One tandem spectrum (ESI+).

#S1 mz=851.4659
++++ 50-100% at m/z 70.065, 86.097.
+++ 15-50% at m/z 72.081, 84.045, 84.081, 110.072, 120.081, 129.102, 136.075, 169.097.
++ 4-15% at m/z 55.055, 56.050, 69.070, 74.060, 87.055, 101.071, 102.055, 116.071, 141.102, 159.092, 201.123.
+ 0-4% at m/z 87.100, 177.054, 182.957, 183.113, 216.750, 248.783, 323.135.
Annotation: C43H63N8O10+; most likely C43H62N8O10 as [M+H]+. No structure assigned. This scan alone may not settle the call. Confidence 0.81. It comes off at 4.0 min.
Peak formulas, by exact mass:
- m/z 201.123 C9H17N2O3+
- m/z 169.097 C8H13N2O2+
- m/z 159.092 C10H11N2+
- m/z 141.102 C7H13N2O+
- m/z 136.075 C8H10NO+
- m/z 120.081 C8H10N+
- m/z 116.071 C5H10NO2+
- m/z 110.072 C5H8N3+
- m/z 102.055 C4H8NO2+
- m/z 101.071 C4H9N2O+
- m/z 87.055 C3H7N2O+
- m/z 86.097 C5H12N+
- m/z 84.081 C5H10N+
- m/z 84.045 C4H6NO+
- m/z 74.060 C3H8NO+
- m/z 72.081 C4H10N+
- m/z 70.065 C4H8N+
- m/z 69.070 C5H9+
- m/z 56.050 C3H6N+
- m/z 55.055 C4H7+

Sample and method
Organism or sample type: Mus musculus
Mass spectrometer: Q Exactive
Study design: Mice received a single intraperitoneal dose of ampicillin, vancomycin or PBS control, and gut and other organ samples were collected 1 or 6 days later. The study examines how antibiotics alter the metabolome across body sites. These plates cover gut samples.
Extract: methanol-water (1:1)
Material: caecum
Method: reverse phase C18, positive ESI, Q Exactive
Dataset: ABX 3D Mouse Plates 1-16
